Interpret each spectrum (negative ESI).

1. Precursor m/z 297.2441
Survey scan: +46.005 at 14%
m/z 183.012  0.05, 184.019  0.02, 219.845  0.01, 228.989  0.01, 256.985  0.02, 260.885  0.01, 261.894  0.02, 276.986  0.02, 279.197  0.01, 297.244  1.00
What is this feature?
Best ion formula, uncertain: C18H33O3-. tR 119 s.

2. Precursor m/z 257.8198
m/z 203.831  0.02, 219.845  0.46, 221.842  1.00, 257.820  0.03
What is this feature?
Likely inorganic or metal-containing ion. (p = 0.80). tR 38 s.

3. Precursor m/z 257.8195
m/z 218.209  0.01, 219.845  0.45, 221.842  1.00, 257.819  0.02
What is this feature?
Likely inorganic or metal-containing ion. This scan alone may not settle the call. (p = 0.78). tR 15 s.

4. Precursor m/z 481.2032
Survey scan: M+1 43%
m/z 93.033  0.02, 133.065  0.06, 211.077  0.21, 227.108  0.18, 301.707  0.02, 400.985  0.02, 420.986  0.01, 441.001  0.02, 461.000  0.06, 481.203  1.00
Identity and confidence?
Tentatively bis[4-[2-(4-hydroxyphenyl)propan-2-yl]phenyl] carbonate, CC(C)(c1ccc(O)cc1)c1ccc(OC(=O)Oc2ccc(C(C)(C)c3ccc(O)cc3)cc2)cc1 (C31H30O5, [M-H]-). (p = 0.64). tR 111 s.
Fragment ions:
211.077 C14H11O2-
227.108 C15H15O2-
481.203 C31H29O5- (precursor)
Possible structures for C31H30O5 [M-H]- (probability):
bis[4-[2-(4-hydroxyphenyl)propan-2-yl]phenyl] carbonate, CC(C)(c1ccc(O)cc1)c1ccc(OC(=O)Oc2ccc(C(C)(C)c3ccc(O)cc3)cc2)cc1: 0.64
none of these: 0.36

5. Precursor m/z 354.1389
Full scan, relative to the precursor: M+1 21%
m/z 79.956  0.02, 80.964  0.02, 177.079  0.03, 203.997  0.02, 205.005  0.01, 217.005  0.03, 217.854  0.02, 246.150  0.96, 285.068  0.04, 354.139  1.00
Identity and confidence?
Candidate ion formulas, none certain: C19H21N3O2P- (71% of fragment height). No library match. tR 69 s.

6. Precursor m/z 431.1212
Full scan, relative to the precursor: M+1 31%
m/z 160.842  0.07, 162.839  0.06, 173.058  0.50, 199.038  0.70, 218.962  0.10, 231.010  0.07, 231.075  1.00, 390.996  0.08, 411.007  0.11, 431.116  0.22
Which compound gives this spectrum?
Candidate ion formulas, none certain: C19H19N4O8- (63% of fragment height). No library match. tR 130 s.

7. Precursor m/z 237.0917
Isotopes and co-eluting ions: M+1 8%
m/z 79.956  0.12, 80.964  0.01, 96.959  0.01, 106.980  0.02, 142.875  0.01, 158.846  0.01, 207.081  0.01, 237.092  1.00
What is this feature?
Ion formula C8H17N2O4S-; adduct and structure open. This scan alone may not settle the call. tR 67 s.

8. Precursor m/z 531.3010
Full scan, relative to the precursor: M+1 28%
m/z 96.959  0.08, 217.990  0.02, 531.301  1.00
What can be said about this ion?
Best ion formula, uncertain: C27H47O8S-. This scan alone may not settle the call. tR 67 s.

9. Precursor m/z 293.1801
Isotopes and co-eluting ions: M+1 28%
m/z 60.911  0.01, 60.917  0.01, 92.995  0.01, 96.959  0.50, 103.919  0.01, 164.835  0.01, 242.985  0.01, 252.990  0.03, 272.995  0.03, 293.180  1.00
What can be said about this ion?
C14H29O4S-; most likely C14H30O4S as [M-H]-. No structure assigned. tR 170 s.

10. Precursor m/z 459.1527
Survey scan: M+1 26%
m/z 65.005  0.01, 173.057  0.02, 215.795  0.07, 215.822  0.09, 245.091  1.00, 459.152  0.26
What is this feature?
Candidate ion formulas, none certain: C21H23N4O8- (63% of fragment height). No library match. tR 2 s.

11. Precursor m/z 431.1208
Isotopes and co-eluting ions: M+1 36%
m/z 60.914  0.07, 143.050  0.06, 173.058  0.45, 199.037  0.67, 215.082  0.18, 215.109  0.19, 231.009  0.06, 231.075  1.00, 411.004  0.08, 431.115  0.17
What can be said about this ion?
Candidate ion formulas, none certain: C19H19N4O8- (69% of fragment height). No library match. tR 2 s.

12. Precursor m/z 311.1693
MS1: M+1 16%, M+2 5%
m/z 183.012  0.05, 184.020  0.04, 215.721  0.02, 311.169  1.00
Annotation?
Ion formula C17H27O3S-; adduct and structure open. This scan alone may not settle the call. tR 129 s.

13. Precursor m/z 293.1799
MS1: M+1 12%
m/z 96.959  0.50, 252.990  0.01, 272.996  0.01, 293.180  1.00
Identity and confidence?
C14H29O4S-; most likely C14H30O4S as [M-H]-. No structure assigned. tR 147 s.

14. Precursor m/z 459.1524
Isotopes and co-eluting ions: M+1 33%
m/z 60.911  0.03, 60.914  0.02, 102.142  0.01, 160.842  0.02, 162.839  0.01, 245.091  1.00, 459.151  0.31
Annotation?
Candidate ion formulas, none certain: C21H23N4O8- (60% of fragment height). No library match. tR 61 s.

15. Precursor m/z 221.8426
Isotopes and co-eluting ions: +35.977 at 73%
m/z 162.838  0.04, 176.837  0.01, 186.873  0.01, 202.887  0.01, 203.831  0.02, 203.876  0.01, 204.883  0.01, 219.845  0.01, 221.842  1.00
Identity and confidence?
Likely inorganic or metal-containing ion. (p = 0.80). tR 25 s.

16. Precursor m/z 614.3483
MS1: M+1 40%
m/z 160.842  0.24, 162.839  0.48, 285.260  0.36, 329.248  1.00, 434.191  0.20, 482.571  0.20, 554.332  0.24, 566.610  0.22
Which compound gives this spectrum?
Best ion formula, uncertain: C31H53NO9P-. tR 168 s.

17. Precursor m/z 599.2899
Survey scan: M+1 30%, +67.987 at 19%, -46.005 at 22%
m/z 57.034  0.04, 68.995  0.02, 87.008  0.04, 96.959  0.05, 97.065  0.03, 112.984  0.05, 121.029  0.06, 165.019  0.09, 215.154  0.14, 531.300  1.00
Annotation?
Best ion formula, uncertain: C28H48NaO10S-. This ion alone may not settle the call. (p = 0.65). tR 69 s.
Fragment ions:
121.029 C5H6NaO2-

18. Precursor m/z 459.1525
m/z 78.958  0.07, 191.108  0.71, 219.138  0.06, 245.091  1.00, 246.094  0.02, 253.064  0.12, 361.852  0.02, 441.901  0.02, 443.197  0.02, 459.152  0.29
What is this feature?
Candidate ion formulas, none certain: C21H23N4O8- (72% of fragment height). Top candidate: [M-H]- of C21H24N4O8. Under C21H23N4O8-: fragments: 253.064 C14H9N2O3-, 245.091 C8H13N4O5-. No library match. The spectrum may be mixed. tR 97 s.

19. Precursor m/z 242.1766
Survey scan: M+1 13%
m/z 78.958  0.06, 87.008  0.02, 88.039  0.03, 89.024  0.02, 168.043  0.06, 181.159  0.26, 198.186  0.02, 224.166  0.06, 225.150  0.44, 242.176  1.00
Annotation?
C13H24NO3-; most likely C13H25NO3 as [M-H]-. No structure assigned. This scan alone may not settle the call. (p = 0.93). tR 75 s.
Fragment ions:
224.166 C13H22NO2- loss of H2O
225.150 C13H21O3- loss of NH3
242.176 C13H24NO3- (precursor)
Possible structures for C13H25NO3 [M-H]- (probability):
13-amino-13-oxotridecanoic acid, NC(=O)CCCCCCCCCCCC(=O)O (in silico): 0.15
none of these: 0.85

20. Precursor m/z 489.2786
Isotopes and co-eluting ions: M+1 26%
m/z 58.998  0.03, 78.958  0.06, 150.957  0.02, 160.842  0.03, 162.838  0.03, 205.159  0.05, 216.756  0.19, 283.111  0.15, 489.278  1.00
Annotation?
Ion formula C28H42O5P-; adduct and structure open. tR 136 s.

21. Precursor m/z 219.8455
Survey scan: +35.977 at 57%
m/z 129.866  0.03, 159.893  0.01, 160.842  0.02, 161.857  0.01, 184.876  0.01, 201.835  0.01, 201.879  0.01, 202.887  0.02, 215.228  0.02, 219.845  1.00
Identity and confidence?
Likely inorganic or metal-containing ion. (p = 0.80). tR 35 s.

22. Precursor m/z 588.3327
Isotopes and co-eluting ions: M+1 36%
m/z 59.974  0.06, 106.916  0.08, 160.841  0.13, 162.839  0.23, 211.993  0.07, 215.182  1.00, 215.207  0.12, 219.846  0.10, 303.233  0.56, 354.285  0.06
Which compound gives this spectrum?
A weak lead: LPC 20:4, C28H50NO7P, [M+HCOO]-. (p = 0.59). tR 146 s.
Fragment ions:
215.182 C16H23-
303.233 C20H31O2-

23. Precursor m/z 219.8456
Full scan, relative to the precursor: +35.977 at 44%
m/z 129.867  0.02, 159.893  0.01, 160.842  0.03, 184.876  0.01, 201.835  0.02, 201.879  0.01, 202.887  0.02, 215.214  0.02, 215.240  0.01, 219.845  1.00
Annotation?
Likely inorganic or metal-containing ion. (p = 0.80). tR 1 s.

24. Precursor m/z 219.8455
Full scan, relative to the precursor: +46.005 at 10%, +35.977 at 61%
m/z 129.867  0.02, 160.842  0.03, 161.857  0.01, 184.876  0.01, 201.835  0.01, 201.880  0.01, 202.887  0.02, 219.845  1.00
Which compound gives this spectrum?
Likely inorganic or metal-containing ion. (p = 0.80). tR 163 s.

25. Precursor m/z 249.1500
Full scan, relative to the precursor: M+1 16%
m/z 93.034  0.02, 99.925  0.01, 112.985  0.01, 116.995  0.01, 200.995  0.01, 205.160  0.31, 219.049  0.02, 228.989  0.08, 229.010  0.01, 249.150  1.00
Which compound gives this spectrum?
Best ion formula, uncertain: C15H21O3-. This spectrum alone may not be enough to confirm it. (p = 0.82). tR 147 s.
Fragment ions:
205.160 C14H21O- loss of CO2
249.150 C15H21O3- (precursor)

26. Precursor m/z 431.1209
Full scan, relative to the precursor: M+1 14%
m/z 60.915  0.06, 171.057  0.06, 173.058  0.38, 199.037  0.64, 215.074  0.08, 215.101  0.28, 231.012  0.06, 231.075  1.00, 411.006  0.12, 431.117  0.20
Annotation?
Candidate ion formulas, none certain: C19H19N4O8- (68% of fragment height). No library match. tR 36 s.

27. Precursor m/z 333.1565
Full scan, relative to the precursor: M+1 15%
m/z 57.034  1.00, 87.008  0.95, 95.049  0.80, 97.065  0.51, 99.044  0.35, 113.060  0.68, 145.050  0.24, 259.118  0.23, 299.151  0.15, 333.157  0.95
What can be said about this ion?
Best ion formula, uncertain: C15H25O8-. This spectrum alone may not be enough to confirm it. tR 72 s.

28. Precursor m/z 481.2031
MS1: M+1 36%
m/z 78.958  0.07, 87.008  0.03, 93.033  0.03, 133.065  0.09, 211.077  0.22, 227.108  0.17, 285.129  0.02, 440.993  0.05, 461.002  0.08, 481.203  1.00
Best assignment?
Tentatively bis[4-[2-(4-hydroxyphenyl)propan-2-yl]phenyl] carbonate, CC(C)(c1ccc(O)cc1)c1ccc(OC(=O)Oc2ccc(C(C)(C)c3ccc(O)cc3)cc2)cc1 (C31H30O5, [M-H]-). (p = 0.62). tR 89 s.
Fragment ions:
211.077 C14H11O2-
227.108 C15H15O2-
285.129 C21H17O- loss of C10H12O4
481.203 C31H29O5- (precursor)
Possible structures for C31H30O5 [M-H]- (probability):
bis[4-[2-(4-hydroxyphenyl)propan-2-yl]phenyl] carbonate, CC(C)(c1ccc(O)cc1)c1ccc(OC(=O)Oc2ccc(C(C)(C)c3ccc(O)cc3)cc2)cc1: 0.62
none of these: 0.38

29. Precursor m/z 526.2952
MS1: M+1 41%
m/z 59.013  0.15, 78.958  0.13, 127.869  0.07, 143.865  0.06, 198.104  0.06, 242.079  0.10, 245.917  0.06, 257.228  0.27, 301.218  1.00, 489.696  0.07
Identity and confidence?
A weak lead: PE O-22:5, C27H46NO7P, [M-H]-. (p = 0.50). tR 119 s.
Fragment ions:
257.228 C19H29-
301.218 C20H29O2-

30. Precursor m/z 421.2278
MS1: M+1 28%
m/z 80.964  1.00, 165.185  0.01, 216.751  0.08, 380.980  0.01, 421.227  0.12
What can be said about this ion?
Best ion formula, uncertain: C20H37O7S-. tR 124 s.

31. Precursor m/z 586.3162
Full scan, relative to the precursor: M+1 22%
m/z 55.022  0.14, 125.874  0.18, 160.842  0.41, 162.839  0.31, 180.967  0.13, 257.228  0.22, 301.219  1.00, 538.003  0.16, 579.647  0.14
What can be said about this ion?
A weak lead: LPC 20:5, C28H48NO7P, [M+HCOO]-. Some main peaks are unassigned, so the spectrum may be mixed. tR 124 s.

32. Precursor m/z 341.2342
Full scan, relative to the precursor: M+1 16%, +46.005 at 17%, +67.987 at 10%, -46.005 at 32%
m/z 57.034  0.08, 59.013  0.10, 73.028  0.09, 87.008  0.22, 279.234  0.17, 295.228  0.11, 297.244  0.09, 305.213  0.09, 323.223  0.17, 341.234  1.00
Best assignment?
Best ion formula, uncertain: C19H33O5-. This scan alone may not settle the call. tR 84 s.

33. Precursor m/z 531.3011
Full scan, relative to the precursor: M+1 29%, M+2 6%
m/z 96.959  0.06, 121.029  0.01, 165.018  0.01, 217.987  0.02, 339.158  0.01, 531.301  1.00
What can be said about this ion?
Best ion formula, uncertain: C27H47O8S-. tR 77 s.

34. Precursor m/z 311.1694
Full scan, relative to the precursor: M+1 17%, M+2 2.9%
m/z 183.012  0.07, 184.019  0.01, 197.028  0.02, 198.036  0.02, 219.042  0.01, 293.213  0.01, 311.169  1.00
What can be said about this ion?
Ion formula C17H27O3S-; adduct and structure open. This scan alone may not settle the call. tR 106 s.

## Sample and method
Organism: Danio rerio
Mass spectrometer: Thermo Q Exactive HF-X Orbitrap
Material: muscle
Method: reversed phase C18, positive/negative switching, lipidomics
Time: 4 weeks
Genotype: tango2 mutant
Run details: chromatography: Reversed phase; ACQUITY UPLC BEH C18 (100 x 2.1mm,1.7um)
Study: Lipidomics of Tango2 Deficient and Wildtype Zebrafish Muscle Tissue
